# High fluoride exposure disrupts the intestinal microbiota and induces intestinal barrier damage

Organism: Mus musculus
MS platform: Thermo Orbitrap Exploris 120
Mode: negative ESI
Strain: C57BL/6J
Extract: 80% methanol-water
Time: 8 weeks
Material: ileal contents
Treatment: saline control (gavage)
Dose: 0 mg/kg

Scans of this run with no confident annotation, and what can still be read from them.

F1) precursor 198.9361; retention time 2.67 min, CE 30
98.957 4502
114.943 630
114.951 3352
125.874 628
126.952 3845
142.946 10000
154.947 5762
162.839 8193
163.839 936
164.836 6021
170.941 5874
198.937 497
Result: Reads as inorganic or metal-containing ion.

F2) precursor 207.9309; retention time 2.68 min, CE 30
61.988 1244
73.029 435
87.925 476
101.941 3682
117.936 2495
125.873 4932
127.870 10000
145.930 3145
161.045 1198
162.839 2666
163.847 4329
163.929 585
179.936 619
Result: Reads as inorganic or metal-containing ion. The spectrum may be mixed.

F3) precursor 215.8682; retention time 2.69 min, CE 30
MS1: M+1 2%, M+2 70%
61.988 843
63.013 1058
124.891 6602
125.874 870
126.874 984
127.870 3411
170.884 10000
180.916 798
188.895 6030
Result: Reads as inorganic or metal-containing ion.

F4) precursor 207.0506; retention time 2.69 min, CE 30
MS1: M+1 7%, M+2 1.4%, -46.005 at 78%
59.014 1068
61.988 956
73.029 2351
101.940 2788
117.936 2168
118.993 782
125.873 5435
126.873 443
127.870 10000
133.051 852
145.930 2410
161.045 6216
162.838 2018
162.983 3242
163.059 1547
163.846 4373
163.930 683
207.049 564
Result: Ion formula C7H11O7-; adduct and structure open. Some main peaks are unassigned, so the spectrum may be mixed.

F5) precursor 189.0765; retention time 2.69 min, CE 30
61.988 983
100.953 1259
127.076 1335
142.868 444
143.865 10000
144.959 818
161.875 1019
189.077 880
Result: Ion C8H13O5-, likely [M-H]- of C8H14O5; structure open. Some main peaks are unassigned, so the spectrum may be mixed. The spectrum may be mixed.

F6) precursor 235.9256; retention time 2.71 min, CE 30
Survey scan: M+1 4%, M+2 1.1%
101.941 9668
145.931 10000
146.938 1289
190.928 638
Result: Reads as inorganic or metal-containing ion.

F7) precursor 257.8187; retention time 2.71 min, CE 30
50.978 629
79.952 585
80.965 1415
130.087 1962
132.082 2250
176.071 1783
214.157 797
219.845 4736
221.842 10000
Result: Reads as inorganic or metal-containing ion. A better scan would help confirm this.

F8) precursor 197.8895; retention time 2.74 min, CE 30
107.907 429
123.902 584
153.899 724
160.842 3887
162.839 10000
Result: Reads as inorganic or metal-containing ion. The spectrum may be mixed.

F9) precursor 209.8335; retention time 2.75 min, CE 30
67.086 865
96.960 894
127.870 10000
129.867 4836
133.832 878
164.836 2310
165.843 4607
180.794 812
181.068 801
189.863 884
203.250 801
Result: Reads as inorganic or metal-containing ion.

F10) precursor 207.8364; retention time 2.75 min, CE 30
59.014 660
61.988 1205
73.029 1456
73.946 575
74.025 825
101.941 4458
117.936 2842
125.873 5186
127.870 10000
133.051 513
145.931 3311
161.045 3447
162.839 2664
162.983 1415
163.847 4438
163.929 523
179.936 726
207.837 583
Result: Reads as inorganic or metal-containing ion. The spectrum may be mixed.

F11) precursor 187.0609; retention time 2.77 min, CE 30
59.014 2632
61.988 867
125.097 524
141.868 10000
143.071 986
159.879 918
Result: Tentative composition C8H11O5-. This spectrum alone may not be enough to confirm it. Some main peaks are unassigned, so the spectrum may be mixed. The spectrum may be mixed.

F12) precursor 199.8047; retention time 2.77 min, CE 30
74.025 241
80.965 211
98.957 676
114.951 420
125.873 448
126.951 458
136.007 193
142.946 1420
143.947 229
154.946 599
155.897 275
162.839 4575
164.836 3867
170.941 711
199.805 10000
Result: Reads as inorganic or metal-containing ion.

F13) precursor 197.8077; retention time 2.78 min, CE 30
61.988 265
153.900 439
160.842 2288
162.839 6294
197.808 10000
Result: Reads as inorganic or metal-containing ion. A better scan would help confirm this.

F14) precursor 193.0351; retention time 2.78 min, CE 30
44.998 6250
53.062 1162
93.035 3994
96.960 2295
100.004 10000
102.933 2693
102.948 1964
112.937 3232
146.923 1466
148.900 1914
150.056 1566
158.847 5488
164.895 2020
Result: Tentative composition C6H9O7-. Some main peaks are unassigned, so the spectrum may be mixed. The spectrum may be mixed.

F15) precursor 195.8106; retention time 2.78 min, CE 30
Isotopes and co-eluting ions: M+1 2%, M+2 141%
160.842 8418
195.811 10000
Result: Reads as inorganic or metal-containing ion.

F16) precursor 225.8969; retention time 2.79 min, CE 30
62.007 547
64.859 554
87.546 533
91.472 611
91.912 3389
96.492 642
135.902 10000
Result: Reads as inorganic or metal-containing ion. A better scan would help confirm this.

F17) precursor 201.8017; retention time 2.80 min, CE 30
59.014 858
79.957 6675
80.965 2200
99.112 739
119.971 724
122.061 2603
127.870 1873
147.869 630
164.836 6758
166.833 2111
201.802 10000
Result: Reads as inorganic or metal-containing ion. The spectrum may be mixed.

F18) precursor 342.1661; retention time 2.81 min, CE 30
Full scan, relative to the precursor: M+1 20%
114.056 2930 "C5H8NO2-"
116.072 10000 "C5H10NO2-"
128.035 2474 "C5H6NO3-"
166.088 1565 "C9H12NO2-"
181.098 5352 "C9H13N2O2-"
194.045 945 "C9H8NO4-"
209.092 1802
224.107 1293
225.087 5586 "C10H13N2O4-"
227.105 1094 "C13H13N3O-•"
254.186 1471 "C13H24N3O2- loss of C2O4"
261.791 884
280.165 2074 "C14H22N3O3- loss of CH2O3"
308.821 983
324.156 3997 "C15H22N3O5- loss of H2O"
334.373 896
342.166 3628 "precursor"
Result: [M-H]- of C15H25N3O6; probably Pro-Glu-Val, CC(C)C(NC(=O)C(CCC(=O)O)NC(=O)C1CCCN1)C(=O)O or a near isomer. Class: Carboxylic acids and derivatives.
Candidates for C15H25N3O6 [M-H]-, with the chance of each: Pro-Glu-Val, CC(C)C(NC(=O)C(CCC(=O)O)NC(=O)C1CCCN1)C(=O)O: 0.73; none of these: 0.27

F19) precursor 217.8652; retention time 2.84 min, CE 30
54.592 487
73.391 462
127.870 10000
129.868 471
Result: Reads as inorganic or metal-containing ion. A better scan would help confirm this.

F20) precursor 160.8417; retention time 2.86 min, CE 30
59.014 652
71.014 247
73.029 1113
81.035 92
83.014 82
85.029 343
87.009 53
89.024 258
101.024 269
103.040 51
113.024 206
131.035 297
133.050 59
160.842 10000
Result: No annotation.

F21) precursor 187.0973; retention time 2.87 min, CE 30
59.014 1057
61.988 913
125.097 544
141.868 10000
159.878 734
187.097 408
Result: Reads as inorganic or metal-containing ion. The spectrum may be mixed.

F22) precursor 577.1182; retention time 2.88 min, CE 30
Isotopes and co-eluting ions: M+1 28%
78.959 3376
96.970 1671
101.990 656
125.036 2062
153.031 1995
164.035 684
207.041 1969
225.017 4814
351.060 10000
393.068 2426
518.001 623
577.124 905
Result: No confident match or formula.

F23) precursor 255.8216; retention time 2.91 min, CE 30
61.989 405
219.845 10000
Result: Reads as inorganic or metal-containing ion.

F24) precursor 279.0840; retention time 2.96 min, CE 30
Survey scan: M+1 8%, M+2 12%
80.965 546
100.004 2671 "C3H2NO3-"
118.051 961 "C4H8NO3-"
134.047 2275 "C5H4N5-"
144.030 970 "C5H6NO4-"
160.026 10000
279.086 600 "precursor"
Result: Tentatively 3-hydroxy-2-(7H-purin-6-ylcarbamoylamino)butanoic acid, CC(O)C(NC(=O)Nc1ncnc2nc[nH]c12)C(=O)O (C10H12N6O4, [M-H]-). Class: Carboxylic acids and derivatives.
Candidates for C10H12N6O4 [M-H]-, with the chance of each: 3-hydroxy-2-(7H-purin-6-ylcarbamoylamino)butanoic acid, CC(O)C(NC(=O)Nc1ncnc2nc[nH]c12)C(=O)O: 0.53; CC(O)C(NC(=O)Nc1ncnc2[nH]ncc12)C(=O)O: 0.05; none of these: 0.42

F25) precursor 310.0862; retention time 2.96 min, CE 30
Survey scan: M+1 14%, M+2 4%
129.882 65
149.061 1622 "C9H9O2-"
175.039 75 "C10H7O3-"
179.013 201
180.020 426
181.051 78 "C9H9O4-"
193.050 1168 "C10H9O4-"
220.005 81
310.086 10000 "precursor"
Result: Tentatively NC(Cc1c[nH]c2ccccc12)C(=O)NCCS(=O)(=O)O (C13H17N3O4S, [M-H]-). Class: Carboxylic acids and derivatives.
Candidates for C13H17N3O4S [M-H]-, with the chance of each: NC(Cc1c[nH]c2ccccc12)C(=O)NCCS(=O)(=O)O: 0.56; none of these: 0.44
